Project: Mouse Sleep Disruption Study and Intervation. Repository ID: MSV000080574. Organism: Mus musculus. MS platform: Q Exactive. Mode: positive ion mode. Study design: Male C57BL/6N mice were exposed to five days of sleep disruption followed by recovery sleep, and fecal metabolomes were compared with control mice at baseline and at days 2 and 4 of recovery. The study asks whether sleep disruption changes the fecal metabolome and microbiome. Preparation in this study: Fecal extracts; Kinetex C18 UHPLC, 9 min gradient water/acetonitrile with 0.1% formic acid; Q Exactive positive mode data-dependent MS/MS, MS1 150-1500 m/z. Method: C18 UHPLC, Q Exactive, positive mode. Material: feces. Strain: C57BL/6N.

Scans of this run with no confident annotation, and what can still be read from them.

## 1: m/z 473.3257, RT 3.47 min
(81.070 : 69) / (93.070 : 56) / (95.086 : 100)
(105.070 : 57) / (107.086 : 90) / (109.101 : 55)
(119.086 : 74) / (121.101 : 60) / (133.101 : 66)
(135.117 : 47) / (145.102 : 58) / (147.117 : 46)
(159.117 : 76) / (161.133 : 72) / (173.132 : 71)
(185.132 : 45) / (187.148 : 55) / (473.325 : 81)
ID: Small ions: 173.132 C13H17+, 161.133 C12H17+, 159.117 C12H15+, 147.117 C11H15+, 145.102 C11H13+, 135.117 C10H15+, 133.101 C10H13+, 119.086 C9H11+, 109.101 C8H13+, 107.086 C8H11+, 105.070 C8H9+, 95.086 C7H11+, 93.070 C7H9+, 81.070 C6H9+.

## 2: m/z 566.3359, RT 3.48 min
(81.070 : 23) [C6H9+] / (85.065 : 15) [C5H9O+] / (86.097 : 18)
(95.086 : 19) [C7H11+] / (107.086 : 16) [C8H11+] / (110.072 : 23)
(120.081 : 28) / (143.107 : 16) [C8H15O2+] / (145.101 : 15) [C11H13+]
(159.102 : 15) [C8H15O3+] / (159.117 : 18) [C12H15+] / (253.195 : 21) [C19H25+]
(379.301 : 17) / (397.312 : 62) [C24H45O2S+] / (415.320 : 100)
(416.324 : 22) / (433.331 : 64) / (434.334 : 18)
ID: Tentative composition C27H52NO9S+. Class: Steroids and steroid derivatives. Estimated probability 0.81.

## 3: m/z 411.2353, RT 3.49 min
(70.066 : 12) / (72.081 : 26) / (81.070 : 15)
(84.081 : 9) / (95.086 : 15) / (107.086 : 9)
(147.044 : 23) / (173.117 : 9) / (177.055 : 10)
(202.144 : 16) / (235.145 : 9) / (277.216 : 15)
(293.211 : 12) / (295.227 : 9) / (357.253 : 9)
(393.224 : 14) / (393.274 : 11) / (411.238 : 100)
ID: Losses from the precursor: H2O to 393.224. Small ions: 107.086 C8H11+, 95.086 C7H11+, 84.081 C5H10N+, 81.070 C6H9+, 72.081 C4H10N+, 70.066 C4H8N+. Possible markers: 84.081 (lysine or pipecolate immonium), 70.066 (proline immonium).

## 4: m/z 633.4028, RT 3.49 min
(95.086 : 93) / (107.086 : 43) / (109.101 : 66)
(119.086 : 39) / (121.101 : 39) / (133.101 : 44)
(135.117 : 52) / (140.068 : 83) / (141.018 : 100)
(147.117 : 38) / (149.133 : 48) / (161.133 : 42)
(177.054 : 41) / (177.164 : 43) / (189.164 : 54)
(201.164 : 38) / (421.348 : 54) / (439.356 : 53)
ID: Small ions: 161.133 C12H17+, 149.133 C11H17+, 147.117 C11H15+, 135.117 C10H15+, 133.101 C10H13+, 119.086 C9H11+, 109.101 C8H13+, 107.086 C8H11+, 95.086 C7H11+.

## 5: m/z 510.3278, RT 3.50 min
(71.086 : 29) [C5H11+] / (81.070 : 36) [C6H9+] / (93.070 : 23) [C7H9+]
(95.086 : 23) [C7H11+] / (97.101 : 24) [C7H13+] / (99.081 : 30) [C6H11O+]
(125.096 : 33) [C8H13O+] / (127.039 : 35) [C6H7O3+] / (151.112 : 34) [C10H15O+]
(161.133 : 26) [C12H17+] / (173.117 : 30) [C9H17O3+] / (189.112 : 47) [C9H17O4+]
(195.138 : 38) [C12H19O2+] / (213.148 : 23) [C12H21O3+] / (277.216 : 100) [C18H29O2+]
(278.219 : 22) / (295.227 : 35) / (411.251 : 37)
ID: The ion is C24H48NO10+. A better scan would help confirm this. Estimated probability 0.91.

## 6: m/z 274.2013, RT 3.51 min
(55.055 : 34) [C4H7+] / (67.055 : 56) [C5H7+] / (70.066 : 51) [C4H8N+]
(79.055 : 35) [C6H7+] / (81.070 : 74) [C6H9+] / (91.054 : 59) [C7H7+]
(93.070 : 45) [C7H9+] / (95.086 : 80) [C7H11+] / (105.070 : 84) [C8H9+]
(107.086 : 50) [C8H11+] / (109.101 : 42) [C8H13+] / (116.071 : 47) [C5H10NO2+]
(119.086 : 88) [C9H11+] / (121.101 : 47) / (133.102 : 87) [C10H13+]
(145.101 : 55) [C11H13+] / (147.117 : 100) [C11H15+] / (229.144 : 37) [C12H21O4+]
ID: Ion C14H28NO4+, likely [M+H]+ of C14H27NO4; structure open. Estimated probability 0.72.

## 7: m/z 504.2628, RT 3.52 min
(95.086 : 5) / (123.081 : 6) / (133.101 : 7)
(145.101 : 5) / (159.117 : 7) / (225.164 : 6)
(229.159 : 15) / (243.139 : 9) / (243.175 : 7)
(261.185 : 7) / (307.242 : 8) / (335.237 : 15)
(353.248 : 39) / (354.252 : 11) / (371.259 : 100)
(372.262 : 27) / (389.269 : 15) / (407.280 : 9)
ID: The ion is C24H42NO8S+.

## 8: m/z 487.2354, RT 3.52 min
(81.070 : 13) [C6H9+] / (109.101 : 14) [C8H13+] / (145.101 : 21) [C11H13+]
(147.117 : 19) [C11H15+] / (159.117 : 17) [C12H15+] / (197.133 : 16) [C15H17+]
(199.148 : 13) [C15H19+] / (213.164 : 13) [C16H21+] / (243.138 : 68) [C16H19O2+]
(244.142 : 13) / (271.169 : 13) [C18H23O2+] / (307.242 : 52) [C23H31+]
(308.246 : 14) / (335.238 : 26) / (353.248 : 100)
(354.252 : 25) / (371.259 : 36) / (389.269 : 22) [C24H37O4+]
ID: Ion C24H39O8S+, likely [M+H]+ of C24H38O8S; structure open. Class: Steroids and steroid derivatives. Estimated probability 0.93.

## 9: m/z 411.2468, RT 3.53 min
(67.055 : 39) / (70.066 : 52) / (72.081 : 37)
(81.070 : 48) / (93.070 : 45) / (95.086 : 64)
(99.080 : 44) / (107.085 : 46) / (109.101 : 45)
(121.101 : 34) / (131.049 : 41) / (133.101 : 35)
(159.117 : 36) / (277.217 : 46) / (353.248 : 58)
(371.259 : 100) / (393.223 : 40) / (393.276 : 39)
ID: Small ions: 159.117 C12H15+, 133.101 C10H13+, 109.101 C8H13+, 107.085 C8H11+, 95.086 C7H11+, 93.070 C7H9+, 81.070 C6H9+, 72.081 C4H10N+, 70.066 C4H8N+, 67.055 C5H7+. Possible markers: 70.066 (proline immonium).

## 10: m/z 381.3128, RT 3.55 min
(67.055 : 7) [C5H7+] / (70.066 : 9) [C4H8N+] / (72.081 : 100) [C4H10N+]
(81.070 : 13) [C6H9+] / (89.108 : 70) [C4H13N2+] / (95.086 : 12) [C7H11+]
(98.060 : 10) [C5H8NO+] / (109.101 : 7) [C8H13+] / (119.086 : 6) [C9H11+]
(131.086 : 6) [C10H11+] / (229.196 : 10) / (247.206 : 6) [C17H27O+]
(257.190 : 7) / (292.226 : 6) [C18H30NO2+] / (346.275 : 21) [C22H36NO2+]
(363.301 : 40) [C22H39N2O2+] / (364.307 : 10) / (381.313 : 26) [C22H41N2O3+ (precursor)]
ID: Ion C22H41N2O3+, likely [M+H]+ of C22H40N2O3; structure open. Estimated probability 0.82.
Chance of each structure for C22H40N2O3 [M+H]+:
CCCCCC(O)C=CC1CCC(=O)C1CCCCC(=O)NCCCCN (in silico): 0.11
not listed: 0.89

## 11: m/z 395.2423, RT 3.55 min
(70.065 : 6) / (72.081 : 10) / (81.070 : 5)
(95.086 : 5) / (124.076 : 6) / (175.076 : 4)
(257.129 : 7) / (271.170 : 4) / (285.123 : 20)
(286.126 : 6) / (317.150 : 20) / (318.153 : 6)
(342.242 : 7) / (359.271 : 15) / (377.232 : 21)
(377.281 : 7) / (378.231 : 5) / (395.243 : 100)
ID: Losses from the precursor: H2O to 377.232. Small ions: 124.076 C7H10NO+, 95.086 C7H11+, 81.070 C6H9+, 72.081 C4H10N+, 70.065 C4H8N+. Possible markers: 70.065 (proline immonium).

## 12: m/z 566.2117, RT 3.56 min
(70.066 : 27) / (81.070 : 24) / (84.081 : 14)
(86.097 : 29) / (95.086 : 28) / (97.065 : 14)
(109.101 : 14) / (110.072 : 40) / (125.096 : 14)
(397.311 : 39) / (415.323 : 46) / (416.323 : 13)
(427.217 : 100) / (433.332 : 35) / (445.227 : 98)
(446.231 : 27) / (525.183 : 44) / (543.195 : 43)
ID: Small ions: 109.101 C8H13+, 97.065 C6H9O+, 95.086 C7H11+, 86.097 C5H12N+, 84.081 C5H10N+, 81.070 C6H9+, 70.066 C4H8N+. Possible markers: 86.097 (leucine or isoleucine immonium), 70.066 (proline immonium).

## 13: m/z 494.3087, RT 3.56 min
(67.055 : 28) [C5H7+] / (81.070 : 28) [C6H9+] / (95.086 : 23) [C7H11+]
(107.086 : 19) [C8H11+] / (109.101 : 25) [C8H13+] / (121.102 : 17)
(125.096 : 15) [C8H13O+] / (136.076 : 15) [C8H10NO+] / (165.055 : 19) [C9H9O3+]
(182.081 : 27) [C9H12NO3+] / (245.154 : 65) [C16H21O2+] / (258.185 : 51) [C17H24NO+]
(277.216 : 29) [C18H29O2+] / (287.164 : 100) [C18H23O3+] / (288.168 : 18)
(304.191 : 83) [C18H26NO3+] / (305.195 : 21) / (430.295 : 16) [C26H40NO4+]
ID: Tentative composition C27H44NO7+. A better scan would help confirm this. Estimated probability 0.68.

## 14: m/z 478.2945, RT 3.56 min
(81.070 : 3) / (86.097 : 7) [C5H12N+] / (104.107 : 100) [C5H14NO+]
(105.111 : 5) / (184.074 : 24) [C5H15NO4P+]
ID: Ion C23H45NO7P+, likely [M+H]+ of C23H44NO7P; structure open. Class: Glycerophospholipids. Estimated probability 0.85.

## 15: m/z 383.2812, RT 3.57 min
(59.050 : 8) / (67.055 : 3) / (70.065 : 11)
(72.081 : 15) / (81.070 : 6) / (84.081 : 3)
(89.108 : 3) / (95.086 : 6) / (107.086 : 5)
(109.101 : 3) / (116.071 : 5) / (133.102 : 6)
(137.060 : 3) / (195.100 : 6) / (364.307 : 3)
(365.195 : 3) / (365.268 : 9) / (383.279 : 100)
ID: Small ions: 133.102 C10H13+, 116.071 C5H10NO2+, 109.101 C8H13+, 107.086 C8H11+, 95.086 C7H11+, 89.108 C4H13N2+, 84.081 C5H10N+, 81.070 C6H9+, 72.081 C4H10N+, 70.065 C4H8N+, 67.055 C5H7+, 59.050 C3H7O+. Possible markers: 84.081 (lysine or pipecolate immonium), 70.065 (proline immonium). Formula candidates: C23H35N4O+, score 0.40.

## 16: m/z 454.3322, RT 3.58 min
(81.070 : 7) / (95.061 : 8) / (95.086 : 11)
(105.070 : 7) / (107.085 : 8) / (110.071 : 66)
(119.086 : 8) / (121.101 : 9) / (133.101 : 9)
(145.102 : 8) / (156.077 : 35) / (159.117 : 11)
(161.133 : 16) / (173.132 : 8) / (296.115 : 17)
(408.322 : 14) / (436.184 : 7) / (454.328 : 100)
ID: Small ions: 161.133 C12H17+, 159.117 C12H15+, 145.102 C11H13+, 133.101 C10H13+, 119.086 C9H11+, 107.085 C8H11+, 105.070 C8H9+, 95.086 C7H11+, 95.061 C5H7N2+, 81.070 C6H9+.

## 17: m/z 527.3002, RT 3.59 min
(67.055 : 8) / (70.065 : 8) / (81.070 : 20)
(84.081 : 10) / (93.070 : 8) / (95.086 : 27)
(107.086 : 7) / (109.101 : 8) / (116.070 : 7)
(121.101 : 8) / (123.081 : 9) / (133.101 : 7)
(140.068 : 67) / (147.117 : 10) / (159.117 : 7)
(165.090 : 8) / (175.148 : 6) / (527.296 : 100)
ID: Small ions: 159.117 C12H15+, 147.117 C11H15+, 133.101 C10H13+, 123.081 C8H11O+, 116.070 C5H10NO2+, 109.101 C8H13+, 107.086 C8H11+, 95.086 C7H11+, 93.070 C7H9+, 84.081 C5H10N+, 81.070 C6H9+, 70.065 C4H8N+, 67.055 C5H7+. Possible markers: 84.081 (lysine or pipecolate immonium).

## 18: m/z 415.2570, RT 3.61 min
(67.055 : 30) [C5H7+] / (70.066 : 25) [C4H8N+] / (72.081 : 50) [C4H10N+]
(81.070 : 43) [C6H9+] / (86.060 : 38) [C4H8NO+] / (87.044 : 35) [C4H7O2+]
(95.086 : 31) [C7H11+] / (99.080 : 22) [C6H11O+] / (102.091 : 58) [C5H12NO+]
(104.071 : 87) [C4H10NO2+] / (104.107 : 27) [C5H14NO+] / (107.086 : 35) [C8H11+]
(109.101 : 38) [C8H13+] / (121.101 : 33) / (125.096 : 27) [C8H13O+]
(228.105 : 20) / (379.297 : 34) / (415.258 : 100) [C24H35N2O4+ (precursor)]
ID: Tentative composition C24H35N2O4+. A better scan would help confirm this. Estimated probability 0.64.

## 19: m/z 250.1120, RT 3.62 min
(69.070 : 14) [C5H9+] / (182.050 : 100) [C6H8N5S+] / (183.053 : 7)
(194.050 : 16) [C7H8N5S+] / (250.112 : 60) [C11H16N5S+ (precursor)]
ID: Tentatively N-(3-methylbut-2-enyl)-2-methylsulfanyl-7H-purin-6-amine, CSc1nc(NCC=C(C)C)c2[nH]cnc2n1 (C11H15N5S, [M+H]+). Estimated probability 0.62.
Chance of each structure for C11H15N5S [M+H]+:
N-(3-methylbut-2-enyl)-2-methylsulfanyl-7H-purin-6-amine, CSc1nc(NCC=C(C)C)c2[nH]cnc2n1: 0.62
not listed: 0.38

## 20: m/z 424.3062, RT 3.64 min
(59.050 : 8) [C3H7O+] / (81.070 : 3) / (95.086 : 4) [C7H11+]
(107.086 : 3) / (145.101 : 4) / (159.117 : 4)
(229.159 : 3) / (245.154 : 3) / (335.238 : 11) [C24H31O+]
(336.240 : 3) / (353.248 : 36) [C24H33O2+] / (354.252 : 9)
(371.259 : 100) [C24H35O3+] / (372.262 : 26) / (389.270 : 5) [C24H37O4+]
(424.310 : 6) [C24H42NO5+ (precursor)]
ID: [M+NH4]+ of C24H38O5; probably 3-Dehydrocholic acid, CC(CCC(=O)O)C1CCC2C3C(O)CC4CC(=O)CCC4(C)C3CC(O)C12C or a near isomer. Class: Steroids and steroid derivatives. Estimated probability 0.87.
Chance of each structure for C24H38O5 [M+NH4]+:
3-Dehydrocholic acid, CC(CCC(=O)O)C1CCC2C3C(O)CC4CC(=O)CCC4(C)C3CC(O)C12C: 0.39
not listed: 0.61

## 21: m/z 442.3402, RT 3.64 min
(57.034 : 7) [C3H5O+] / (59.050 : 100) [C3H7O+] / (60.053 : 3)
(81.070 : 3) / (84.081 : 4) / (95.086 : 3)
(117.091 : 42) [C6H13O2+] / (130.086 : 3) / (137.060 : 3)
(175.133 : 14) [C9H19O3+] / (177.054 : 4) / (233.175 : 4) [C12H25O4+]
(287.196 : 8)
ID: Likely PPG (7), CC(O)COC(C)COC(C)COC(C)COC(C)COC(C)COC(C)CO (C21H44O8, [M+NH4]+). Class: Organooxygen compounds. Estimated probability 0.83.
Chance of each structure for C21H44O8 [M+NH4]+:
PPG (7), CC(O)COC(C)COC(C)COC(C)COC(C)COC(C)COC(C)CO: 0.83
CC(O)COCC(C)OCC(C)OCC(C)OCC(C)OCC(C)OCC(C)O: 0.03
not listed: 0.14

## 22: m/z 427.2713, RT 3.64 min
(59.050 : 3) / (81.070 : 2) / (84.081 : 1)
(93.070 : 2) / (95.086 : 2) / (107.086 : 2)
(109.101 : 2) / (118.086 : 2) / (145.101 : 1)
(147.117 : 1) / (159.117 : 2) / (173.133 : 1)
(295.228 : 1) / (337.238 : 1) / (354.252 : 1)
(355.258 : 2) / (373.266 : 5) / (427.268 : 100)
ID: Losses from the precursor: C5H8O4 to 295.228. Small ions: 173.133 C13H17+, 159.117 C12H15+, 147.117 C11H15+, 145.101 C11H13+, 118.086 C5H12NO2+, 109.101 C8H13+, 107.086 C8H11+, 95.086 C7H11+, 93.070 C7H9+, 84.081 C5H10N+, 81.070 C6H9+, 59.050 C3H7O+. Possible markers: 84.081 (lysine or pipecolate immonium).

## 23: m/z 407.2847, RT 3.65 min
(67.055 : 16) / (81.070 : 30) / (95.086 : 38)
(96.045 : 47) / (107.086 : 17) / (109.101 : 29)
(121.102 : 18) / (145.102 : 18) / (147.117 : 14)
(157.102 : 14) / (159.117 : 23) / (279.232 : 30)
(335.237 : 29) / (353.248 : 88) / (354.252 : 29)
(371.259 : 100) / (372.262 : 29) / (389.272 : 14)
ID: Small ions: 159.117 C12H15+, 157.102 C12H13+, 147.117 C11H15+, 145.102 C11H13+, 109.101 C8H13+, 107.086 C8H11+, 96.045 C5H6NO+, 95.086 C7H11+, 81.070 C6H9+, 67.055 C5H7+.

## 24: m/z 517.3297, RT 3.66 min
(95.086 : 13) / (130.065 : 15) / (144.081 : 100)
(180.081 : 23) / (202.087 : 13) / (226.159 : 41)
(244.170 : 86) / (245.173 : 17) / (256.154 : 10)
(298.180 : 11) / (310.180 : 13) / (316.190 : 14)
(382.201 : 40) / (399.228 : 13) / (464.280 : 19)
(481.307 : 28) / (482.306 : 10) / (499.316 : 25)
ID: Losses from the precursor: 2 H2O to 481.307. Small ions: 144.081 C10H10N+, 130.065 C9H8N+, 95.086 C7H11+.

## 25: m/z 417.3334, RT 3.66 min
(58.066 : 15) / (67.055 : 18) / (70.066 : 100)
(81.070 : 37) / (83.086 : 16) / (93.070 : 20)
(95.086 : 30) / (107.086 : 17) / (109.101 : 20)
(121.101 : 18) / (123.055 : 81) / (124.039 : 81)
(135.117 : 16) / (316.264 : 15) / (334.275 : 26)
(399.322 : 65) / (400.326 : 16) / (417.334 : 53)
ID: Losses from the precursor: H2O to 399.322. Small ions: 135.117 C10H15+, 124.039 C6H6NO2+, 109.101 C8H13+, 107.086 C8H11+, 95.086 C7H11+, 93.070 C7H9+, 83.086 C6H11+, 81.070 C6H9+, 70.066 C4H8N+, 67.055 C5H7+, 58.066 C3H8N+. Possible markers: 70.066 (proline immonium).
